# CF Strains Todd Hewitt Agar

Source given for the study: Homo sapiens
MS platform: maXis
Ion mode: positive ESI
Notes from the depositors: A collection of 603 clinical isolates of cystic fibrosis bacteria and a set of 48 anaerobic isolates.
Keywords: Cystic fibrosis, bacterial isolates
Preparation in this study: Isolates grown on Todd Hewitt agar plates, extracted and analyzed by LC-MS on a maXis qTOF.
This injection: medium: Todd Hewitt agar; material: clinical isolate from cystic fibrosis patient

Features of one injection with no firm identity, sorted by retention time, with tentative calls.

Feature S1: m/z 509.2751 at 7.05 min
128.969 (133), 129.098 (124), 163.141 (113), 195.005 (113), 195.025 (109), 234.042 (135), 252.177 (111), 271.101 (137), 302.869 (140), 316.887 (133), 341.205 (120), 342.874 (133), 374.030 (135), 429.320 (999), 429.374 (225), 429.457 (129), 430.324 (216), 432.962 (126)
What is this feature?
Losses from the precursor: SO3 to 429.320. No confident formula. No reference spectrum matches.

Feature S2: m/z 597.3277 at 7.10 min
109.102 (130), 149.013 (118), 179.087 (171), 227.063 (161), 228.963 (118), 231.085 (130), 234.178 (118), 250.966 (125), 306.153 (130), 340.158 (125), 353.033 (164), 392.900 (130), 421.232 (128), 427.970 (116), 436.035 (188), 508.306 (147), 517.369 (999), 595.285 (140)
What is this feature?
Losses from the precursor: SO3 to 517.369. Low-mass fragments fit 109.102 C8H13+. No confident formula. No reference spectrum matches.

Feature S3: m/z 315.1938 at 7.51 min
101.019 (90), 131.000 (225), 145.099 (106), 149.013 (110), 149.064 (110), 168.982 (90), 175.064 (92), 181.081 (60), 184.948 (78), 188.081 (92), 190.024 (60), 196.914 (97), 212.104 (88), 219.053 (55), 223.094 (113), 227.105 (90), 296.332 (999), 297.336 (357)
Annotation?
Composition C18H28NaO3+; not identified further. This ion alone may not settle the call. Some main peaks are unassigned, so the spectrum may be mixed.
